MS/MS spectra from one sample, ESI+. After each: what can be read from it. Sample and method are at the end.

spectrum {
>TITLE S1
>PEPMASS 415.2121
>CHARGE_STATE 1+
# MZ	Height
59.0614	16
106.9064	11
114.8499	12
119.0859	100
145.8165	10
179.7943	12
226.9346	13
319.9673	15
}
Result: Small ions: 119.0859 C9H11+, 59.0614 C2H7N2+. Candidate ion formulas, none certain: C25H27N4O2+ 0.25. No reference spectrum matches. Retention 268 s. Collision energy 30.

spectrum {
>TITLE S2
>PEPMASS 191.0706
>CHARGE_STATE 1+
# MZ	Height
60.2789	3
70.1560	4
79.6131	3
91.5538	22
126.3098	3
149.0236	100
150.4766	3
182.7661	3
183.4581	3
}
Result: The ion is C11H11O3+. A better scan would help confirm this. Retention 268 s. Collision energy 30.
Peak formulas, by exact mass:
- 149.0236 C8H5O3+ (loss of C3H6)
Candidates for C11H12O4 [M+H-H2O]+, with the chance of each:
- 36% 2-propoxycarbonylbenzoic acid, CCCOC(=O)c1ccccc1C(=O)O
- 64% not listed

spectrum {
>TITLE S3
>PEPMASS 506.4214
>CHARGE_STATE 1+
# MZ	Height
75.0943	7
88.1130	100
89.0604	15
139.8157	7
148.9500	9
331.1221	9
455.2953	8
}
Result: Small ions: 89.0604 C4H9O2+, 88.1130 C5H14N+. Candidate ion formulas, none certain: C31H56NO4+ 0.54. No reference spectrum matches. Retention 268 s. Collision energy 30.

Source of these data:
Species: Homo sapiens
Instrument: Thermo Q Exactive Orbitrap
Sample: clinical group: MSUD after liver transplant; method: reversed-phase C18, positive mode; material: whole blood; extract: methanol; sample source: Whole blood; disease state: Pool of MSUD with transplant
Dataset: Untargeted lipidomics characterization of blood samples from patients with maple syrup urine disease (MSUD) in comparison to healthy controls
